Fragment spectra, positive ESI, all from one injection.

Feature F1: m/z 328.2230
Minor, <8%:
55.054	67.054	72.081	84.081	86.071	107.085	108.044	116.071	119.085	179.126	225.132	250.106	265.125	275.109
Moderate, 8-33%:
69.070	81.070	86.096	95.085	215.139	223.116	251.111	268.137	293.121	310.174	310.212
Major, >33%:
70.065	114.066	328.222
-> Likely formula C16H29N3O4 ([M+H]+, ion C16H30N3O4+). This scan alone may not settle the call. It comes off at 4.1 min.
Peak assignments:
  m/z 55.054 C4H7+
  m/z 67.054 C5H7+
  m/z 69.070 C5H9+
  m/z 70.065 C4H8N+
  m/z 72.081 C4H10N+
  m/z 81.070 C6H9+
  m/z 84.081 C5H10N+
  m/z 86.071 C3H8N3+
  m/z 86.096 C5H12N+
  m/z 95.085 C7H11+
  m/z 107.085 C8H11+
  m/z 108.044 C6H6NO+
  m/z 114.066 C4H8N3O+
  m/z 119.085 C9H11+
  m/z 215.139 C10H19N2O3+
  m/z 310.212 C16H28N3O3+ loss of H2O
  m/z 328.222 precursor
Chance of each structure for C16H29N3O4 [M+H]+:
  10% Ile-Val-Pro, CCC(C)C(N)C(=O)NC(C(=O)N1CCCC1C(=O)O)C(C)C
  4% Leu-Val-Pro, CC(C)CC(N)C(=O)NC(C(=O)N1CCCC1C(=O)O)C(C)C
  4% Val-Ile-Pro, CCC(C)C(NC(=O)C(N)C(C)C)C(=O)N1CCCC1C(=O)O
  82% other

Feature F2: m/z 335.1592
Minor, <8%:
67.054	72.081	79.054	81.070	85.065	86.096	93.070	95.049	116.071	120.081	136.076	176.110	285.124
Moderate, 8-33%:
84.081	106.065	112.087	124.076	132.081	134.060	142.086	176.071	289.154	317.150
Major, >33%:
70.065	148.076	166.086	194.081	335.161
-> Tentative composition C17H23N2O5+. This scan alone may not settle the call. It comes off at 4.1 min.
Peak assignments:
  m/z 70.065 C4H8N+
  m/z 72.081 C4H10N+
  m/z 81.070 C6H9+
  m/z 84.081 C5H10N+
  m/z 85.065 C5H9O+
  m/z 86.096 C5H12N+
  m/z 93.070 C7H9+
  m/z 106.065 C7H8N+
  m/z 116.071 C5H10NO2+
  m/z 120.081 C8H10N+
  m/z 124.076 C7H10NO+
  m/z 132.081 C9H10N+
  m/z 134.060 C8H8NO+
  m/z 136.076 C8H10NO+
  m/z 142.086 C7H12NO2+
  m/z 148.076 C9H10NO+
  m/z 166.086 C9H12NO2+
  m/z 176.071 C10H10NO2+
  m/z 194.081 C10H12NO3+
  m/z 285.124 C16H17N2O3+ loss of CH6O2
  m/z 289.154 C16H21N2O3+ loss of CH2O2
  m/z 317.150 C17H21N2O4+ loss of H2O
  m/z 335.161 precursor

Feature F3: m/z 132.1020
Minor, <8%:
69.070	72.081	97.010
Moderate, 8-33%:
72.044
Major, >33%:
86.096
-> [M+H]+ of C6H13NO2; a weak lead is Leucine, CC(C)CC(N)C(=O)O or something close to it. Likely class: Carboxylic acids and derivatives. It comes off at 4.1 min.
Peak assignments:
  m/z 72.044 C3H6NO+ loss of C3H8O
  m/z 86.096 C5H12N+ loss of CH2O2
Chance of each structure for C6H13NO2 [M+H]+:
  68% Leucine, CC(C)CC(N)C(=O)O
  4% Isoleucine, CCC(C)C(N)C(=O)O
  28% other

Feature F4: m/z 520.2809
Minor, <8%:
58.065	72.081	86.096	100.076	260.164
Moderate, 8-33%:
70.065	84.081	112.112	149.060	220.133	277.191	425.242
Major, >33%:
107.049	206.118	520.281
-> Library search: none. No formula scored well. Fragments with one fitting formula: 112.112 C7H14N+, 107.049 C7H7O+, 84.081 C5H10N+, 70.065 C4H8N+. It comes off at 4.0 min.

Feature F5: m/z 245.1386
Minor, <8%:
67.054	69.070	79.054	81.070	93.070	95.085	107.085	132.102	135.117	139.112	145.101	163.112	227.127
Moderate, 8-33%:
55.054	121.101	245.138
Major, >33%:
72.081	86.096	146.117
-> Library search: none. No formula scored well. Fragments with one fitting formula: 139.112 C9H15O+, 121.101 C9H13+, 93.070 C7H9+, 86.096 C5H12N+, 81.070 C6H9+, 79.054 C6H7+, 72.081 C4H10N+, 69.070 C5H9+, 55.054 C4H7+. It comes off at 4.1 min.

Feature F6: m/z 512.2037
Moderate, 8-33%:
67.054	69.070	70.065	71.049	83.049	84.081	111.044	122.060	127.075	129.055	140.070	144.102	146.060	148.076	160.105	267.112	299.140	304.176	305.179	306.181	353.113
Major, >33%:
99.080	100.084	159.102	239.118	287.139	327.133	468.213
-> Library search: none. No formula scored well. Losses from the precursor: CO2 to 468.213. Fragments with one fitting formula: 159.102 C8H15O3+, 144.102 C7H14NO2+, 140.070 C7H10NO2+, 129.055 C6H9O3+, 127.075 C7H11O2+, 122.060 C7H8NO+, 111.044 C6H7O2+, 99.080 C6H11O+, 84.081 C5H10N+, 83.049 C5H7O+, 71.049 C4H7O+, 70.065 C4H8N+, 69.070 C5H9+, 67.054 C5H7+. It comes off at 4.0 min.

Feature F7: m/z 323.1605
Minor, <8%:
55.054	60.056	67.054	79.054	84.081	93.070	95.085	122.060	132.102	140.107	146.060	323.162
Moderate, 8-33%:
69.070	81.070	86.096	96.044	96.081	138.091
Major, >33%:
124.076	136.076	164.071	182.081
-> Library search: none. Candidate ion formulas, none certain: C16H23N2O5+ (score 0.89, explains 98%). If right, neutral C16H22N2O5, [M+H]+. Assuming C16H23N2O5+: peaks explained: 182.081 C9H12NO3+, 164.071 C9H10NO2+, 146.060 C9H8NO+, 140.107 C8H14NO+, 138.091 C8H12NO+, 136.076 C8H10NO+, 124.076 C7H10NO+, 122.060 C7H8NO+, 96.081 C6H10N+, 96.044 C5H6NO+, 95.085 C7H11+, 86.096 C5H12N+, 84.081 C5H10N+, 81.070 C6H9+, 79.054 C6H7+, 69.070 C5H9+. It comes off at 4.1 min.

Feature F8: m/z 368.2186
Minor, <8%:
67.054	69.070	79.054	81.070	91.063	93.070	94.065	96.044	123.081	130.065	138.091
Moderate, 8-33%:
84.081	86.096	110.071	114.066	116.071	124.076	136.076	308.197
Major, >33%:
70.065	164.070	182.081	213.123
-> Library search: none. Candidate ion formulas, none certain: C18H30N3O5+ (score 0.12, explains 100%). Losses from the precursor: C2H4O2 to 308.197. Fragments with one fitting formula: 138.091 C8H12NO+, 136.076 C8H10NO+, 130.065 C9H8N+, 124.076 C7H10NO+, 116.071 C5H10NO2+, 114.066 C4H8N3O+, 110.071 C5H8N3+, 96.044 C5H6NO+, 94.065 C6H8N+, 93.070 C7H9+, 86.096 C5H12N+, 84.081 C5H10N+, 81.070 C6H9+, 79.054 C6H7+, 70.065 C4H8N+, 69.070 C5H9+, 67.054 C5H7+. It comes off at 4.2 min.

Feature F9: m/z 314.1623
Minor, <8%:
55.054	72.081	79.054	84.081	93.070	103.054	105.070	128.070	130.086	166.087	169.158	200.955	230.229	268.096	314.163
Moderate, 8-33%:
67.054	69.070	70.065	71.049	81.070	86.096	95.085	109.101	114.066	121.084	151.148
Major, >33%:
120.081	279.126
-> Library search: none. No formula scored well. Losses from the precursor: H2O + NH3 to 279.126. Fragments with one fitting formula: 166.087 C9H12NO2+, 151.148 C11H19+, 120.081 C8H10N+, 114.066 C4H8N3O+, 109.101 C8H13+, 103.054 C8H7+, 95.085 C7H11+, 93.070 C7H9+, 86.096 C5H12N+, 84.081 C5H10N+, 81.070 C6H9+, 72.081 C4H10N+, 71.049 C4H7O+, 70.065 C4H8N+, 69.070 C5H9+, 67.054 C5H7+, 55.054 C4H7+. It comes off at 4.1 min.

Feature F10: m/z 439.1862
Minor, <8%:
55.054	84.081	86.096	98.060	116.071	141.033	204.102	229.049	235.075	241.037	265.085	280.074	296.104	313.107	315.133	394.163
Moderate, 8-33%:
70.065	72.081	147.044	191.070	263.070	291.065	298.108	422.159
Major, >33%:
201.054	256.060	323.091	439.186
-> Likely formula C24H26N2O6 ([M+H]+, ion C24H27N2O6+). This scan alone may not settle the call. It comes off at 4.0 min.
Peak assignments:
  m/z 70.065 C4H8N+
  m/z 72.081 C4H10N+
  m/z 86.096 C5H12N+
  m/z 98.060 C5H8NO+
  m/z 147.044 C9H7O2+
  m/z 191.070 C11H11O3+
  m/z 201.054 C12H9O3+
  m/z 204.102 C12H14NO2+
  m/z 235.075 C16H11O2+
  m/z 256.060 C14H10NO4+
  m/z 263.070 C17H11O3+
  m/z 265.085 C17H13O3+
  m/z 291.065 C18H11O4+
  m/z 298.108 C17H16NO4+
  m/z 315.133 C17H19N2O4+
  m/z 323.091 C19H15O5+
  m/z 422.159 C24H24NO6+ loss of NH3
  m/z 439.186 precursor

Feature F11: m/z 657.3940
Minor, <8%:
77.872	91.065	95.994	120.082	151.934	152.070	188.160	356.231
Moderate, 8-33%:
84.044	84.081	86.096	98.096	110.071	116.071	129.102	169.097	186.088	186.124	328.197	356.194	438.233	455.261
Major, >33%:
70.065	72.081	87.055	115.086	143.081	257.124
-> Tentative composition C29H53N8O9+. It comes off at 4.0 min.
Peak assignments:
  m/z 70.065 C4H8N+
  m/z 72.081 C4H10N+
  m/z 84.044 C4H6NO+
  m/z 84.081 C5H10N+
  m/z 86.096 C5H12N+
  m/z 87.055 C3H7N2O+
  m/z 98.096 C6H12N+
  m/z 110.071 C5H8N3+
  m/z 115.086 C5H11N2O+
  m/z 116.071 C5H10NO2+
  m/z 120.082 C8H10N+
  m/z 129.102 C6H13N2O+
  m/z 143.081 C6H11N2O2+
  m/z 152.070 C8H10NO2+
  m/z 169.097 C8H13N2O2+
  m/z 186.088 C7H12N3O3+
  m/z 186.124 C8H16N3O2+
  m/z 257.124 C10H17N4O4+
  m/z 356.194 C15H26N5O5+
  m/z 455.261 C20H35N6O6+

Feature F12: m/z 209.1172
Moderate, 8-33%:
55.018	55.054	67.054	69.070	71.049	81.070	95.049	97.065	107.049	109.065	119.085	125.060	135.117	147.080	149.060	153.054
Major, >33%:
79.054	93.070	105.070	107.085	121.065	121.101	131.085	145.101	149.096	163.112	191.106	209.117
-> [M+H-H2O]+ of C12H18O4; a weak lead is 12-hydroxyjasmonic acid, O=C(O)CC1CCC(=O)C1CC=CCCO or something close to it. It comes off at 4.2 min.
Peak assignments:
  m/z 55.018 C3H3O+
  m/z 55.054 C4H7+
  m/z 67.054 C5H7+
  m/z 69.070 C5H9+
  m/z 71.049 C4H7O+
  m/z 79.054 C6H7+
  m/z 81.070 C6H9+
  m/z 93.070 C7H9+
  m/z 95.049 C6H7O+
  m/z 97.065 C6H9O+
  m/z 105.070 C8H9+
  m/z 107.049 C7H7O+
  m/z 107.085 C8H11+
  m/z 109.065 C7H9O+
  m/z 119.085 C9H11+ loss of C3H6O3
  m/z 121.065 C8H9O+ loss of C4H8O2
  m/z 121.101 C9H13+ loss of C3H4O3
  m/z 125.060 C7H9O2+ loss of C5H8O
  m/z 131.085 C10H11+ loss of C2H6O3
  m/z 135.117 C10H15+ loss of C2H2O3
  m/z 145.101 C11H13+ loss of CH2O2 + H2O
  m/z 147.080 C10H11O+ loss of C2H6O2
  m/z 149.060 C9H9O2+ loss of C3H8O
  m/z 149.096 C10H13O+ loss of C2H4O2
  m/z 153.054 C8H9O3+ loss of C4H8
  m/z 163.112 C11H15O+ loss of CH2O2
  m/z 191.106 C12H15O2+ loss of H2O
  m/z 209.117 precursor
Chance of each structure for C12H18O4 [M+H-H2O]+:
  23% 12-hydroxyjasmonic acid, O=C(O)CC1CCC(=O)C1CC=CCCO
  6% 4'-hydroxyjasmonic acid, CC(O)C=CCC1C(=O)CCC1CC(=O)O
  71% other

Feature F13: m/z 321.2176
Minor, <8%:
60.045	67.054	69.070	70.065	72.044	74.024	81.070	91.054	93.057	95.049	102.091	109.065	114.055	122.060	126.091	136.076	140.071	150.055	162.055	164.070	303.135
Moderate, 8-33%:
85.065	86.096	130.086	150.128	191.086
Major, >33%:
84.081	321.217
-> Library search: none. Candidate ion formulas, none certain: C18H29N2O3+ (score 0.28, explains 90%). Fragments with one fitting formula: 150.128 C10H16N+, 136.076 C8H10NO+, 130.086 C6H12NO2+, 122.060 C7H8NO+, 109.065 C7H9O+, 102.091 C5H12NO+, 95.049 C6H7O+, 86.096 C5H12N+, 85.065 C5H9O+, 84.081 C5H10N+, 81.070 C6H9+, 74.024 C2H4NO2+, 72.044 C3H6NO+, 70.065 C4H8N+, 69.070 C5H9+, 67.054 C5H7+. It comes off at 4.0 min.

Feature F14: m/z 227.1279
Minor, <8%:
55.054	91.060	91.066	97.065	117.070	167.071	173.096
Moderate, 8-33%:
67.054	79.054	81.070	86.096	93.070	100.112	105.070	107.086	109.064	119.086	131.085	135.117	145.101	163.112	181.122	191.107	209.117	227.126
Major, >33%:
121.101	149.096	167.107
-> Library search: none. No formula scored well. Losses from the precursor: H2O to 209.117, 2 H2O to 191.107, C2H4O2 to 167.107, CH2O2 + H2O to 163.112. Fragments with one fitting formula: 167.071 C9H11O3+, 163.112 C11H15O+, 149.096 C10H13O+, 135.117 C10H15+, 121.101 C9H13+, 119.086 C9H11+, 109.064 C7H9O+, 107.086 C8H11+, 105.070 C8H9+, 93.070 C7H9+, 86.096 C5H12N+, 81.070 C6H9+, 79.054 C6H7+, 67.054 C5H7+, 55.054 C4H7+. It comes off at 4.1 min.

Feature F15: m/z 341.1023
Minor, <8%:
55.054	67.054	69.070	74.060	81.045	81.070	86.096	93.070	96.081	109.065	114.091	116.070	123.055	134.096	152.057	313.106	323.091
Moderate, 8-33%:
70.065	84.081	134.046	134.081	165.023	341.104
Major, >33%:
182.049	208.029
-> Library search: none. Candidate ion formulas, none certain: C12H17N6O4S+ (score 0.72, explains 100%). If right, neutral C12H16N6O4S, [M+H]+. Assuming C12H17N6O4S+: fragment formulas: 208.029 C7H6N5OS+, 182.049 C6H8N5S+, 165.023 C6H5N4S+, 152.057 C5H6N5O+, 134.096 C9H12N+, 134.081 C5H12NO3+, 134.046 C5H4N5+, 116.070 C5H10NO2+, 114.091 C6H12NO+, 86.096 C5H12N+, 84.081 C5H10N+, 81.070 C6H9+, 81.045 C4H5N2+, 70.065 C4H8N+, 69.070 C5H9+. It comes off at 4.1 min.

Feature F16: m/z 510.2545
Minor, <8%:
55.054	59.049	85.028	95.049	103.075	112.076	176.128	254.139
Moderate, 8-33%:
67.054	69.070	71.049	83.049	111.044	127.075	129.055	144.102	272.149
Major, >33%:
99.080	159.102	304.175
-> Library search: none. Candidate ion formulas, none certain: C22H40NO12+ (score 0.90, explains 100%). Assuming C22H40NO12+: fragments: 304.175 C14H26NO6+, 272.149 C13H22NO5+, 176.128 C8H18NO3+, 159.102 C8H15O3+, 129.055 C6H9O3+, 127.075 C7H11O2+, 111.044 C6H7O2+, 99.080 C6H11O+, 95.049 C6H7O+, 85.028 C4H5O2+, 83.049 C5H7O+, 71.049 C4H7O+, 69.070 C5H9+, 67.054 C5H7+, 59.049 C3H7O+. It comes off at 4.0 min.

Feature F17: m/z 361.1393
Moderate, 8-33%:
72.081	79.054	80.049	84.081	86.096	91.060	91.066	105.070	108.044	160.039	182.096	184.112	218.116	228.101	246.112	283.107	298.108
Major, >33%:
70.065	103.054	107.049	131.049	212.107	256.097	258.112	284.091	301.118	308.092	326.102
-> Tentative composition C18H21N2O6+. This scan alone may not settle the call. It comes off at 4.2 min.
Peak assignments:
  m/z 70.065 C4H8N+
  m/z 72.081 C4H10N+
  m/z 79.054 C6H7+
  m/z 80.049 C5H6N+
  m/z 84.081 C5H10N+
  m/z 86.096 C5H12N+
  m/z 103.054 C8H7+
  m/z 105.070 C8H9+
  m/z 107.049 C7H7O+
  m/z 108.044 C6H6NO+
  m/z 131.049 C9H7O+
  m/z 160.039 C9H6NO2+
  m/z 182.096 C13H12N+
  m/z 184.112 C13H14N+
  m/z 212.107 C14H14NO+
  m/z 228.101 C14H14NO2+
  m/z 246.112 C14H16NO3+
  m/z 256.097 C15H14NO3+
  m/z 258.112 C15H16NO3+
  m/z 283.107 C16H15N2O3+ loss of C2H6O3
  m/z 284.091 C16H14NO4+ loss of C2H7NO2
  m/z 298.108 C17H16NO4+ loss of CH5NO2
  m/z 301.118 C16H17N2O4+ loss of C2H4O2
  m/z 308.092 C18H14NO4+ loss of 2 H2O + NH3
  m/z 326.102 C18H16NO5+ loss of H2O + NH3

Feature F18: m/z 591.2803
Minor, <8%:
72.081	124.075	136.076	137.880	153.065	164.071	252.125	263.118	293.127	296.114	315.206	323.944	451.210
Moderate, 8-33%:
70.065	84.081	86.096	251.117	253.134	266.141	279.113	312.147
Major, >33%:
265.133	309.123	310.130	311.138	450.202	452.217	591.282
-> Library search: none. No formula scored well. Fragments with one fitting formula: 136.076 C8H10NO+, 86.096 C5H12N+, 84.081 C5H10N+, 72.081 C4H10N+, 70.065 C4H8N+. It comes off at 4.2 min.

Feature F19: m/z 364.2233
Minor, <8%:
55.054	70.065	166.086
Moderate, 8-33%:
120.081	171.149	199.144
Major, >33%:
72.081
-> [M+H]+ of C19H29N3O4; probably Val-Val-Phe, CC(C)C(N)C(=O)NC(C(=O)NC(Cc1ccccc1)C(=O)O)C(C)C or a near isomer. Likely class: Polypeptides. It comes off at 4.1 min.
Peak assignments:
  m/z 55.054 C4H7+
  m/z 72.081 C4H10N+
  m/z 120.081 C8H10N+
  m/z 166.086 C9H12NO2+
  m/z 171.149 C9H19N2O+
  m/z 199.144 C10H19N2O2+
Chance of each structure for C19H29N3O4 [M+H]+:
  75% Val-Val-Phe, CC(C)C(N)C(=O)NC(C(=O)NC(Cc1ccccc1)C(=O)O)C(C)C
  25% other

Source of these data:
Organism: Mus musculus
MS platform: Q Exactive
Preparation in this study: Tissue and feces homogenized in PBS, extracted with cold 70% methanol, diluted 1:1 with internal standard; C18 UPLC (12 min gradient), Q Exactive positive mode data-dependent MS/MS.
Genotype: heterozygous Baat knockout
Extract: 70% methanol
Material: feces
Data set: BAAT knockout mouse metabolome
